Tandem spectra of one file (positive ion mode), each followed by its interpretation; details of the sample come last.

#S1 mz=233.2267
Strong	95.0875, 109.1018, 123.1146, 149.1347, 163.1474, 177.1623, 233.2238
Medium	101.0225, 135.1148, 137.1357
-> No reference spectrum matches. No formula scored well. Precursor loses C4H8 to 177.1623. Small ions: 163.1474 C12H19+. It comes off at 17.5 min.

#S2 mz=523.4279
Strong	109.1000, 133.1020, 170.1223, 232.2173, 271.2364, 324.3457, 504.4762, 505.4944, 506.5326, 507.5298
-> Ion formula probably C34H55N2O2+. Another ion of the same compound would help confirm this. It comes off at 17.6 min.

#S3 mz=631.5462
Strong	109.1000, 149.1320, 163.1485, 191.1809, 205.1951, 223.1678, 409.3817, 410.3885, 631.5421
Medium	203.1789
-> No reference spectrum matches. No formula scored well. Small ions: 109.1000 C8H13+. It comes off at 17.9 min.

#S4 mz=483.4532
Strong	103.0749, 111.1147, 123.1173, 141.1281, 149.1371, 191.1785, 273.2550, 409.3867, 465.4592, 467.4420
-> Ion formula probably C29H59N2O3+. Another ion of the same compound would help confirm this. It comes off at 17.3 min.

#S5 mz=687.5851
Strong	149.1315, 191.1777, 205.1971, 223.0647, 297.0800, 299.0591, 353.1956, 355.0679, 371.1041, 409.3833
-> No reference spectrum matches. No formula scored well. It comes off at 17.0 min.

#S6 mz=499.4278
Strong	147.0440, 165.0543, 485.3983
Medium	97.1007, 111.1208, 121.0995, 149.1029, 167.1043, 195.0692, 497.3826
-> Ion formula C32H55N2O2+; adduct and structure open. Another ion of the same compound would help confirm this. Much of the strong signal is not assigned to this ion. It comes off at 17.8 min.

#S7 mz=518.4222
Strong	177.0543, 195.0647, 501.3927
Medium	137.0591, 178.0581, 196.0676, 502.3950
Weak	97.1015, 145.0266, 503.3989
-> Likely formula C32H52O4 ([M+NH4]+, ion C32H56NO4+). It comes off at 17.7 min.
Fragment ions: m/z 97.1015 C7H13+; m/z 137.0591 C8H9O2+; m/z 177.0543 C10H9O3+; m/z 195.0647 C10H11O4+; m/z 501.3927 C32H53O4+
Structure candidates for C32H52O4 [M+NH4]+, most likely first: CCCCCCCCC=CCCCCCCCCCCCCOC(=O)C=Cc1ccc(O)c(OC)c1 (in silico), p=0.17; other, p=0.83

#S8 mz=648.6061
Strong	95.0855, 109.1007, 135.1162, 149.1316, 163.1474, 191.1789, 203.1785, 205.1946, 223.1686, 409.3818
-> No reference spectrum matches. No formula scored well. Small ions: 163.1474 C12H19+, 109.1007 C8H13+, 95.0855 C7H11+. It comes off at 17.7 min.

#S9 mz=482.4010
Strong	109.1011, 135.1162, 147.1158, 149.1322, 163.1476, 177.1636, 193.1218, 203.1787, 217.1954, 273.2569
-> Likely formula C32H48O2 ([M+NH4]+, ion C32H52NO2+). It comes off at 17.6 min.
Fragment ions: m/z 109.1011 C8H13+; m/z 147.1158 C11H15+; m/z 163.1476 C12H19+; m/z 177.1636 C13H21+; m/z 193.1218 C12H17O2+; m/z 203.1787 C15H23+; m/z 217.1954 C16H25+; m/z 273.2569 C20H33+

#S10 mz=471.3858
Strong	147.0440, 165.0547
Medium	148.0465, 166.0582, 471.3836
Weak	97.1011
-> Ion formula probably C31H51O3+. It comes off at 17.2 min.
Fragment ions: m/z 147.0440 C9H7O2+; m/z 165.0547 C9H9O3+; m/z 471.3836 C31H51O3+ (precursor)

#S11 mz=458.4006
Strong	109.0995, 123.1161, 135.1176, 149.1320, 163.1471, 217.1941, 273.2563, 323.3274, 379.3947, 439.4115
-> Likely formula C30H48O2 ([M+NH4]+, ion C30H52NO2+). Likely class: Prenol lipids. It comes off at 17.8 min.
Fragment ions: m/z 163.1471 C12H19+; m/z 217.1941 C16H25+; m/z 273.2563 C20H33+

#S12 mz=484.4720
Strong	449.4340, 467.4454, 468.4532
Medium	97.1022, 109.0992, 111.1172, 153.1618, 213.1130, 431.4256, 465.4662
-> Ion formula probably C30H62NO3+. Likely class: Fatty Acyls. It comes off at 17.1 min.
Fragment ions: m/z 111.1172 C8H15+; m/z 431.4256 C30H55O+; m/z 449.4340 C30H57O2+; m/z 467.4454 C30H59O3+

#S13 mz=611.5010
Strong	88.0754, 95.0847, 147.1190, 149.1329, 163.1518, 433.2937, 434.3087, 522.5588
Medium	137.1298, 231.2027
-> Ion formula probably C35H67N2O6+. Another ion of the same compound would help confirm this. Much of the strong signal is not assigned to this ion. It comes off at 17.8 min.

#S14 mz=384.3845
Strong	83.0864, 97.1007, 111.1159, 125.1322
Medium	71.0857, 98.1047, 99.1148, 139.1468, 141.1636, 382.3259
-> Likely formula C24H46O2 ([M+NH4]+, ion C24H50NO2+). It comes off at 17.8 min.
Fragment ions: m/z 71.0857 C5H11+; m/z 97.1007 C7H13+; m/z 111.1159 C8H15+; m/z 125.1322 C9H17+; m/z 139.1468 C10H19+; m/z 141.1636 C10H21+

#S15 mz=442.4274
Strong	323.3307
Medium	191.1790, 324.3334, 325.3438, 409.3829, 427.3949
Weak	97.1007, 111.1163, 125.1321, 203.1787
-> Likely formula C27H52O3 ([M+NH4]+, ion C27H56NO3+). It comes off at 17.3 min.
Fragment ions: m/z 97.1007 C7H13+; m/z 111.1163 C8H15+; m/z 191.1790 C14H23+; m/z 323.3307 C22H43O+; m/z 325.3438 C22H45O+

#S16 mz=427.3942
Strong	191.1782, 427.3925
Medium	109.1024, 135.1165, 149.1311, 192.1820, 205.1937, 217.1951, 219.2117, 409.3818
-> Likely formula C30H50O ([M+H]+, ion C30H51O+). It comes off at 17.6 min.
Fragment ions: m/z 191.1782 C14H23+; m/z 205.1937 C15H25+; m/z 217.1951 C16H25+; m/z 409.3818 C30H49+; m/z 427.3925 C30H51O+ (precursor)

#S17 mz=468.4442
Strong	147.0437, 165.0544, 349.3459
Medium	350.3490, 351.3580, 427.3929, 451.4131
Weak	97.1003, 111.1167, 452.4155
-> Likely formula C29H54O3 ([M+NH4]+, ion C29H58NO3+). It comes off at 17.2 min.

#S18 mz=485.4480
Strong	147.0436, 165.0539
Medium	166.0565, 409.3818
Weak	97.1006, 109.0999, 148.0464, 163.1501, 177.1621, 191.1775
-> Ion formula probably C32H57N2O+. Another ion of the same compound would help confirm this. Much of the strong signal is not assigned to this ion. It comes off at 17.8 min.

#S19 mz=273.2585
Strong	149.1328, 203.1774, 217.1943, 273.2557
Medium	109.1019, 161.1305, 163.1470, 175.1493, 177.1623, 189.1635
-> Ion formula C20H33+; adduct and structure open. It comes off at 17.2 min.

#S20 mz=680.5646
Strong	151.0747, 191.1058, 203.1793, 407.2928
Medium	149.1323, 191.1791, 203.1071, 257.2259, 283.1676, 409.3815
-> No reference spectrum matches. Formula candidates: C44H74NO4+, score 0.70. Assuming C44H74NO4+: main product ions: 409.3815 C30H49+, 407.2928 C28H39O2+, 283.1676 C19H23O2+, 257.2259 C19H29+, 203.1793 C15H23+, 203.1071 C13H15O2+, 191.1791 C14H23+, 191.1058 C12H15O2+, 151.0747 C9H11O2+. It comes off at 17.3 min.

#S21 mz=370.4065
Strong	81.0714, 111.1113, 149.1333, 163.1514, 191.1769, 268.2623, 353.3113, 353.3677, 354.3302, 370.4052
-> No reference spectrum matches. No formula scored well. It comes off at 17.3 min.

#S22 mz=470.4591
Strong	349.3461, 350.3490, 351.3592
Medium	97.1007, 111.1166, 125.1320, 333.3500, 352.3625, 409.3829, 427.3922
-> Likely formula C29H56O3 ([M+NH4]+, ion C29H60NO3+). Much of the strong signal is not assigned to this ion. It comes off at 17.4 min.

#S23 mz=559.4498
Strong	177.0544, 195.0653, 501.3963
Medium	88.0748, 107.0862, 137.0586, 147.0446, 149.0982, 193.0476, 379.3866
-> Ion formula probably C34H59N2O4+. Another ion of the same compound would help confirm this. It comes off at 17.7 min.
Fragment ions: m/z 88.0748 C4H10NO+; m/z 137.0586 C8H9O2+; m/z 177.0544 C10H9O3+; m/z 195.0653 C10H11O4+

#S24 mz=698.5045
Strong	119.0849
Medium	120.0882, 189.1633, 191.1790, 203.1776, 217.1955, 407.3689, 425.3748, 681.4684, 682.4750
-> Ion formula probably C42H68NO7+. This scan alone may not settle the call. It comes off at 17.1 min.
Fragment ions: m/z 119.0849 C9H11+; m/z 189.1633 C14H21+; m/z 191.1790 C14H23+; m/z 203.1776 C15H23+; m/z 217.1955 C16H25+; m/z 425.3748 C30H49O+; m/z 681.4684 C42H65O7+; m/z 682.4750 C42H66O7+•
Structure candidates for C42H64O7 [M+NH4]+, most likely first: CCCCCCCCCCCCCCCCCC(=O)OCC(O)C1OC(c2ccc(C)c(C)c2)OC2COC(c3ccc(C)c(C)c3)OC21, p=0.21; other, p=0.79

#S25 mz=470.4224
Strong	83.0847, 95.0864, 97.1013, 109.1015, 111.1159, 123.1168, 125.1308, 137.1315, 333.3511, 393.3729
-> Likely formula C28H52O4 ([M+NH4]+, ion C28H56NO4+). It comes off at 17.1 min.
Fragment ions: m/z 83.0847 C6H11+; m/z 97.1013 C7H13+; m/z 109.1015 C8H13+; m/z 111.1159 C8H15+; m/z 137.1315 C10H17+; m/z 333.3511 C24H45+; m/z 393.3729 C26H49O2+
Structure candidates for C28H52O4 [M+NH4]+, most likely first: [(Z)-24-acetyloxytetracos-15-enyl] acetate, CC(=O)OCCCCCCCCC=CCCCCCCCCCCCCCCOC(C)=O, p=0.12; other, p=0.88

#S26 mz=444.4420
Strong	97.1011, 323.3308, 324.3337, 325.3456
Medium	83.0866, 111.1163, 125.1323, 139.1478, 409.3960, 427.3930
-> Likely formula C27H54O3 ([M+NH4]+, ion C27H58NO3+). Much of the strong signal is not assigned to this ion. It comes off at 17.2 min.

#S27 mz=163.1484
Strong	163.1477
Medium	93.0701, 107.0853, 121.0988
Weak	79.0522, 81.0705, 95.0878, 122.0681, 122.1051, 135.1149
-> Ion formula C12H19+; adduct and structure open. This scan alone may not settle the call. It comes off at 17.4 min.
Fragment ions: m/z 81.0705 C6H9+; m/z 93.0701 C7H9+; m/z 107.0853 C8H11+; m/z 163.1477 C12H19+ (precursor)

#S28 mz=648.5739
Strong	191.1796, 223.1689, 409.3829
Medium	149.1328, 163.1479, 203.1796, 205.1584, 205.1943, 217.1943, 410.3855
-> Ion formula probably C44H74NO2+. It comes off at 17.0 min.
Fragment ions: m/z 163.1479 C12H19+; m/z 191.1796 C14H23+; m/z 203.1796 C15H23+; m/z 205.1584 C14H21O+; m/z 205.1943 C15H25+; m/z 217.1943 C16H25+; m/z 223.1689 C14H23O2+; m/z 409.3829 C30H49+

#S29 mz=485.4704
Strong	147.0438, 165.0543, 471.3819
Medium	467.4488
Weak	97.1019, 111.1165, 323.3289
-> Ion formula C29H61N2O3+; adduct and structure open. Another ion of the same compound would help confirm this. It comes off at 17.3 min.

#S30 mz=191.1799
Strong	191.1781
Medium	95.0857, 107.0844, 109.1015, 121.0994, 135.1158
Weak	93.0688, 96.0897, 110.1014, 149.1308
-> Ion formula probably C14H23+. This scan alone may not settle the call. It comes off at 17.2 min.
Fragment ions: m/z 93.0688 C7H9+; m/z 95.0857 C7H11+; m/z 107.0844 C8H11+; m/z 109.1015 C8H13+; m/z 191.1781 C14H23+ (precursor)

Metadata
Organism or sample type: Euphorbia hirta
MS platform: Maxis II q-TOF
Preparation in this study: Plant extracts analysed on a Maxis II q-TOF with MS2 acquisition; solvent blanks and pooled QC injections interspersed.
This injection: material: stem
Title: Various plant parts
